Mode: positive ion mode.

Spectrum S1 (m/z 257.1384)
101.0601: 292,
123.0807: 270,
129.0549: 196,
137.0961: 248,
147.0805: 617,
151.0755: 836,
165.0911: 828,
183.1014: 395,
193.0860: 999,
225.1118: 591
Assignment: Neutral losses: CH4O to 225.1118. C13H21O5+; most likely C13H20O5 as [M+H]+. No structure assigned. It comes off at 5.4 min.

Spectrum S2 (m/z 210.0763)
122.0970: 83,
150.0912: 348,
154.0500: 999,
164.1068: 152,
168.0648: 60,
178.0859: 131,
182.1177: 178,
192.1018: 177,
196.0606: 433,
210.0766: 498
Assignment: Assigned ions: 196.0606 C9H10NO4+, 154.0500 C7H8NO3+, 122.0970 C8H12N+. Ion formula probably C10H12NO4+. It comes off at 5.7 min.

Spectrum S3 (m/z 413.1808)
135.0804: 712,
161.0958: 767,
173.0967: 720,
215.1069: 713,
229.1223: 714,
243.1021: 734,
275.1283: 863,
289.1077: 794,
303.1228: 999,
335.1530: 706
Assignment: Fragment formulas: 303.1228 C17H19O5+, 275.1283 C16H19O4+. Ion formula probably C20H29O9+. It comes off at 7.1 min.

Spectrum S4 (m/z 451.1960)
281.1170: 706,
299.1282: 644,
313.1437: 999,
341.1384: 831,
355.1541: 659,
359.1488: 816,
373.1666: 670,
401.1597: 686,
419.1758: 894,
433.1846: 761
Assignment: Fragment formulas: 401.1597 C22H25O7+, 373.1666 C21H25O6+, 355.1541 C21H23O5+, 341.1384 C20H21O5+, 313.1437 C19H21O4+, 299.1282 C18H19O4+. C23H31O9+; most likely C23H30O9 as [M+H]+. No structure assigned. It comes off at 7.6 min.
Possible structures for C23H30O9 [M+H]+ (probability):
COC(=O)CC(C(=O)OC)C1(C)CCC2C(=O)OC(c3ccoc3)CC2(C)C1C(=O)OC: 19%
not listed: 81%

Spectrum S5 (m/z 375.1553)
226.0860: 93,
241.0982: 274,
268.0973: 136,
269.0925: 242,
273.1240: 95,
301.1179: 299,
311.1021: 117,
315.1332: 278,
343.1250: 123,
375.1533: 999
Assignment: Not annotated. It comes off at 6.2 min.

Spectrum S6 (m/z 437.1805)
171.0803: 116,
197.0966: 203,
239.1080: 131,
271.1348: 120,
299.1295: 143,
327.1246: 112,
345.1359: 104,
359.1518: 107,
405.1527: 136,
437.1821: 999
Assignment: Main product ions: 299.1295 C18H19O4+, 239.1080 C16H15O2+, 197.0966 C14H13O+. C22H29O9+; most likely C22H28O9 as [M+H]+. No structure assigned. It comes off at 7.5 min.

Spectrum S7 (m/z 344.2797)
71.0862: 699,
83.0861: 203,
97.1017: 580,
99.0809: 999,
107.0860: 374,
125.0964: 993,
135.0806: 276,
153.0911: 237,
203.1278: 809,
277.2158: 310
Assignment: Assigned ions: 203.1278 C10H19O4+, 125.0964 C8H13O+, 99.0809 C6H11O+, 71.0862 C5H11+. C19H38NO4+; most likely C19H34O4 as [M+NH4]+. No structure assigned. Class: Fatty Acyls. It comes off at 7.2 min.

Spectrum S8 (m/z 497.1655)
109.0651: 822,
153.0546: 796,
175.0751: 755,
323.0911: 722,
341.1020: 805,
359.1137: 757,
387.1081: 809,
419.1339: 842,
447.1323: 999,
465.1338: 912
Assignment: Fragment formulas: 419.1339 C21H23O9+, 109.0651 C7H9O+. Ion formula probably C23H29O12+. It comes off at 5.6 min.

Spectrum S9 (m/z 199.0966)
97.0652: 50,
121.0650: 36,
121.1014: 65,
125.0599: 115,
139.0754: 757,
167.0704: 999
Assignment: Neutral losses: CH4O to 167.0704, C2H4O2 to 139.0754. Peaks explained: 167.0704 C9H11O3+, 139.0754 C8H11O2+, 125.0599 C7H9O2+. C10H15O4+; most likely C10H14O4 as [M+H]+. No structure assigned. It comes off at 6.1 min.

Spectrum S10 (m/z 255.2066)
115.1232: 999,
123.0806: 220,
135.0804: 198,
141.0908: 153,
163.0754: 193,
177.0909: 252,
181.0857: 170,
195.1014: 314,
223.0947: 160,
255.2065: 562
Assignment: Fragment formulas: 123.0806 C8H11O+, 115.1232 C6H15N2+. Ion formula probably C14H27N2O2+. It comes off at 5.2 min.

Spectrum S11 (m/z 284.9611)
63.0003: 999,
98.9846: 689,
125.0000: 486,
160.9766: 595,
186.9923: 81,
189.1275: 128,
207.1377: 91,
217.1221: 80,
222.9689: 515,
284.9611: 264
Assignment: Tentatively Tris(2-chloroethyl) phosphate, O=P(OCCCl)(OCCCl)OCCCl (C6H12Cl3O4P, [M+H]+). Class: Organic phosphoric acids and derivatives. It comes off at 7.3 min.
Possible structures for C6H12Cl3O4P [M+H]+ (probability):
Tris(2-chloroethyl) phosphate, O=P(OCCCl)(OCCCl)OCCCl: 55%
not listed: 45%

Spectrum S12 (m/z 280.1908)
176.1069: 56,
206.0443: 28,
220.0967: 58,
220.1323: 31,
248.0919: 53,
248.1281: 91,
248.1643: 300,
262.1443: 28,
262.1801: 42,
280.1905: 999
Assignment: Neutral losses: H2O to 262.1801, CH4O to 248.1643. Assigned ions: 262.1801 C16H24NO2+, 248.1643 C15H22NO2+, 176.1069 C11H14NO+. Ion formula probably C16H26NO3+. It comes off at 6.0 min.

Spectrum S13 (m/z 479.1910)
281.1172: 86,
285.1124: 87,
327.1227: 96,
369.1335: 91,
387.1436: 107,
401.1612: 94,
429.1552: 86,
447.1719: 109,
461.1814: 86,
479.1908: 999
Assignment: Neutral losses: H2O to 461.1814. Peaks explained: 401.1612 C22H25O7+, 327.1227 C19H19O5+. C24H31O10+; most likely C24H30O10 as [M+H]+. No structure assigned. It comes off at 7.0 min.

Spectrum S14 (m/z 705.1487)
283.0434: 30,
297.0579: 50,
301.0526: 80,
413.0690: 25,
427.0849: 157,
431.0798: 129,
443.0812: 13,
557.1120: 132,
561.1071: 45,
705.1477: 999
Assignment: Ion formula probably C26H34NaO21+. It comes off at 7.7 min.

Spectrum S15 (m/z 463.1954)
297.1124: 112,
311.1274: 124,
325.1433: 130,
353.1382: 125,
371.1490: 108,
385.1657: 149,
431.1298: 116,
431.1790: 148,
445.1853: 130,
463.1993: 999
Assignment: Neutral losses: H2O to 445.1853. Ion formula probably C24H31O9+. A better scan would help confirm this. It comes off at 7.3 min.
Possible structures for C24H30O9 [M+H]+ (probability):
COC(=O)C1CC(OC(C)=O)C(=O)C2C1(C)CCC1C(=O)OC(C(O)c3ccco3)CC12C: 14%
Retrocalamin, COC(=O)CC(O)C1(C)CC(=O)C(O)C2(C)C1CCC1(C)C(c3ccoc3)OC(=O)C3OC312: 4%
not listed: 82%

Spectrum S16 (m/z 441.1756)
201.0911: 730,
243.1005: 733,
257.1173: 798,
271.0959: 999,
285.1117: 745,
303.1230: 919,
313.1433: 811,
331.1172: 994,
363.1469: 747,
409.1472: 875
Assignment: Fragment formulas: 313.1433 C19H21O4+, 303.1230 C17H19O5+, 257.1173 C16H17O3+, 201.0911 C13H13O2+. Ion formula probably C21H29O10+. It comes off at 7.6 min.

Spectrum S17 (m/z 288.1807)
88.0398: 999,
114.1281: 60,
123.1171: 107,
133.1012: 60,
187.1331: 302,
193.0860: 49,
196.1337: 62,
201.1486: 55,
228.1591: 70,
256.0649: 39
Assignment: Main product ions: 228.1591 C12H22NO3+, 196.1337 C11H18NO2+, 187.1331 C10H19O3+, 133.1012 C10H13+, 123.1171 C9H15+, 88.0398 C3H6NO2+. C14H26NO5+; most likely C14H25NO5 as [M+H]+. No structure assigned. Class: Carboxylic acids and derivatives. It comes off at 5.4 min.

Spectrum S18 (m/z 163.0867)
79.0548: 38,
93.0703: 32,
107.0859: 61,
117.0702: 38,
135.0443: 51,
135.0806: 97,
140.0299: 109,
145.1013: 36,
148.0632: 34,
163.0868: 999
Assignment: Peaks explained: 107.0859 C8H11+, 93.0703 C7H9+, 79.0548 C6H7+. Ion formula probably C9H11N2O+. It comes off at 5.5 min.

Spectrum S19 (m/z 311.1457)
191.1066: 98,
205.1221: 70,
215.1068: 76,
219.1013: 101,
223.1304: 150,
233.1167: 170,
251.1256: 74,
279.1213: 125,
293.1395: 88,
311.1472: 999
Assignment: Neutral losses: CH4O to 279.1213, C2H4O2 to 251.1256. Ion formula probably C14H24NaO6+. This ion alone may not settle the call. It comes off at 7.4 min.

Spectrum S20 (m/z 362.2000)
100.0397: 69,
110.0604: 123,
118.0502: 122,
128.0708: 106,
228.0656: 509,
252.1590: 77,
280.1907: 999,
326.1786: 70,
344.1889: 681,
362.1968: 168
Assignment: By mass alone: 128.0708 C6H10NO2+, 118.0502 C4H8NO3+, 110.0604 C6H8NO+, 100.0397 C4H6NO2+. It comes off at 6.0 min.

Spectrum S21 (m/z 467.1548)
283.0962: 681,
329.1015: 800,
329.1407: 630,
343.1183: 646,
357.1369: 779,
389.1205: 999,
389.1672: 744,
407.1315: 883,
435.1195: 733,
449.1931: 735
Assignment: Ion formula probably C22H27O11+. It comes off at 5.7 min.

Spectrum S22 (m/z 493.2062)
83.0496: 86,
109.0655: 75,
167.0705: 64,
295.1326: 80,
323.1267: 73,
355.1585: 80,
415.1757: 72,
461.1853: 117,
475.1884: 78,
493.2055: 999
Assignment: C25H33O10+; most likely C25H32O10 as [M+H]+. No structure assigned. A better scan would help confirm this. It comes off at 7.8 min.

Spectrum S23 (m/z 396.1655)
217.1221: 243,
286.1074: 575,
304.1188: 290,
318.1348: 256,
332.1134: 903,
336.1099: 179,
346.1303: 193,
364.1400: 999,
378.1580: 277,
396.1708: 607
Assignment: Neutral losses: CH4O to 364.1400. It comes off at 5.0 min.

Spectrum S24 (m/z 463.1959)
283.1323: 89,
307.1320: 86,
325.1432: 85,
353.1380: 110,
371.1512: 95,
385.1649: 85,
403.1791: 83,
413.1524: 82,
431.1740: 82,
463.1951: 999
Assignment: Neutral losses: C6H12O6 to 283.1323. C24H31O9+; most likely C24H30O9 as [M+H]+. No structure assigned. It comes off at 7.7 min.
Possible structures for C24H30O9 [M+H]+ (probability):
COC(=O)C1CC(OC(C)=O)C(=O)C2C1(C)CCC1C(=O)OC(C(O)c3ccco3)CC12C: 20%
COC(=O)C1CC(OC(C)=O)C(=O)C2C1(C)CCC1C(=O)OC(c3ccoc3CO)CC12C: 13%
not listed: 67%

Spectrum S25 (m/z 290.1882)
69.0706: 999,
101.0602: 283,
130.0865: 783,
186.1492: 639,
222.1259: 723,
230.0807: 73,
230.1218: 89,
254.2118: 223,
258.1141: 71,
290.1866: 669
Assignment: Neutral losses: HCl to 254.2118, C5H8 to 222.1259. By mass alone: 130.0865 C6H12NO2+, 101.0602 C5H9O2+. It comes off at 6.4 min.

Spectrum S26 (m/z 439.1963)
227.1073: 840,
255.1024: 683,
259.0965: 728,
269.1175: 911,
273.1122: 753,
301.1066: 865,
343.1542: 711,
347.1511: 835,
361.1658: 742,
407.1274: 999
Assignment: Fragments: 361.1658 C20H25O6+, 273.1122 C16H17O4+, 259.0965 C15H15O4+, 227.1073 C15H15O2+. C22H31O9+; most likely C22H30O9 as [M+H]+. No structure assigned. It comes off at 6.9 min.

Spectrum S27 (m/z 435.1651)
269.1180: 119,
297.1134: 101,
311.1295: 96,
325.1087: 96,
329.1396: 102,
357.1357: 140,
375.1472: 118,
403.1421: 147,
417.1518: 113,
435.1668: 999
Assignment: Ion formula probably C22H27O9+. A better scan would help confirm this. It comes off at 6.1 min.

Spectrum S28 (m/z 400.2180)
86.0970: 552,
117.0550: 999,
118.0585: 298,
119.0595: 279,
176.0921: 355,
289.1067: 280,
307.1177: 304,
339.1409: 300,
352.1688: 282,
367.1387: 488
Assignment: Composition C16H34NO10+; not identified further. Class: Carboxylic acids and derivatives. A better scan would help confirm this. It comes off at 5.1 min.

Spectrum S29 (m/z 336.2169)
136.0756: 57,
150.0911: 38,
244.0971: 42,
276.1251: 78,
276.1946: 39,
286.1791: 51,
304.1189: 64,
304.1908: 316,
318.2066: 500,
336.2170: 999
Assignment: Neutral losses: H2O to 318.2066, CH4O to 304.1908. Main product ions: 318.2066 C19H28NO3+, 304.1908 C18H26NO3+, 136.0756 C8H10NO+. C19H30NO4+; most likely C19H29NO4 as [M+H]+. No structure assigned. It comes off at 6.4 min.

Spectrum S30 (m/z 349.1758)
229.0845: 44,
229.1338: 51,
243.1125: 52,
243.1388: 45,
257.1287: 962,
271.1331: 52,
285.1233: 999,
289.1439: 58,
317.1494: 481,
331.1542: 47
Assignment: Neutral losses: CH4O to 317.1494. Main product ions: 289.1439 C17H21O4+, 285.1233 C16H17N2O3+, 271.1331 C17H19O3+, 257.1287 C15H17N2O2+, 243.1125 C14H15N2O2+, 229.1338 C14H17N2O+. C18H25N2O5+; most likely C18H24N2O5 as [M+H]+. No structure assigned. It comes off at 7.0 min.

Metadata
Source given for the study: environmental samples
Method: laboratory 7
Material: algae extract 45% in marine DOM
Extract: PPL solid-phase extraction
Data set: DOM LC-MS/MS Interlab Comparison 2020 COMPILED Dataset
